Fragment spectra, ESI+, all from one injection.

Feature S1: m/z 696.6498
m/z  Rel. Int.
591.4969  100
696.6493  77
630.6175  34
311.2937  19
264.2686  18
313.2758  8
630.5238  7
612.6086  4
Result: Ion formula probably C43H86NO5+. Eluted at 473 s.

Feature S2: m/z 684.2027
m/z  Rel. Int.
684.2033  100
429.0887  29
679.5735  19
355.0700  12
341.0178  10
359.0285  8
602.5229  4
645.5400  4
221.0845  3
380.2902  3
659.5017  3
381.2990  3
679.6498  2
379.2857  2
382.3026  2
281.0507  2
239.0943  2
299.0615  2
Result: Likely siloxane background ion. A better scan would help confirm this. (p = 0.93). Eluted at 484 s.

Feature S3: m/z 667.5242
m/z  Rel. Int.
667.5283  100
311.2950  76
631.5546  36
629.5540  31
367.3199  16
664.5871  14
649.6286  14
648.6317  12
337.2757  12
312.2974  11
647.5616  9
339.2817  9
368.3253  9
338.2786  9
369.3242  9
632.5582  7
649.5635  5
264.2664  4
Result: The ion is C41H72NaO5+. This ion alone may not settle the call. Eluted at 486 s.

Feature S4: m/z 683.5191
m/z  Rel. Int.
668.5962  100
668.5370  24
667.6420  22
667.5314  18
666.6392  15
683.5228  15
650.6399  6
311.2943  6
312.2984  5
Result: Likely inorganic or metal-containing ion. (p = 0.80). Eluted at 487 s.

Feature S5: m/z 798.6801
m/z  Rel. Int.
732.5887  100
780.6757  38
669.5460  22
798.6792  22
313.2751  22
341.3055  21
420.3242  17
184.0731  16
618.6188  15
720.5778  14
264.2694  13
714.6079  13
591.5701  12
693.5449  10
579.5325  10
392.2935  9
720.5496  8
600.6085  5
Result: Likely formula C47H91NO8 ([M+H]+, ion C47H92NO8+). (p = 0.76). Eluted at 489 s.
Assigned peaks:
  184.0731 C9H12O4+•
  264.2694 C18H34N+
  313.2751 C19H37O3+
  341.3055 C21H41O3+
  392.2935 C27H38NO+
  420.3242 C29H42NO+
  579.5325 C37H71O4+
  591.5701 C39H75O3+
  600.6085 C41H78NO+
  618.6188 C41H80NO2+
  780.6757 C47H90NO7+
  798.6792 C47H92NO8+ precursor

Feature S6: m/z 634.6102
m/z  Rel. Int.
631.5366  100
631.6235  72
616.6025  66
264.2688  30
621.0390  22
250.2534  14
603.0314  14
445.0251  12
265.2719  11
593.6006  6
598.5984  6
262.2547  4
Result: Ion formula probably C41H80NO3+. Much of the strong signal is not assigned to this ion. Eluted at 494 s.

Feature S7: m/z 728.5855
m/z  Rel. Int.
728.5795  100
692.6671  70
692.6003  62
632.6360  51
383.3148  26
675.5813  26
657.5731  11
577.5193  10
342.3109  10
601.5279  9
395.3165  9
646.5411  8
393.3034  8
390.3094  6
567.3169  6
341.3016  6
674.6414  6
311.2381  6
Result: Ion formula probably C45H78NO6+. A better scan would help confirm this. Much of the strong signal is not assigned to this ion. Eluted at 501 s.

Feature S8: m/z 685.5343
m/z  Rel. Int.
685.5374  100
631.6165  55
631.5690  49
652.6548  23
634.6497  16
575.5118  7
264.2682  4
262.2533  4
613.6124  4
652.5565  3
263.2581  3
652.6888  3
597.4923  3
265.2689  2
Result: Ion formula probably C41H74NaO6+. This ion alone may not settle the call. Much of the strong signal is not assigned to this ion. Eluted at 511 s.

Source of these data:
Organism: Rattus norvegicus
Study design: Rats received bilateral rotator cuff tears of the supraspinatus muscle. Muscle lipidomes were profiled at 0, 10, 30 and 60 days after surgery to follow changes over time.
Preparation in this study: Lipid extraction from supraspinatus muscle.
Material: supraspinatus muscle
Time: 0 days after surgery
Health: rotator cuff tear
Setting: right shoulder
Dataset: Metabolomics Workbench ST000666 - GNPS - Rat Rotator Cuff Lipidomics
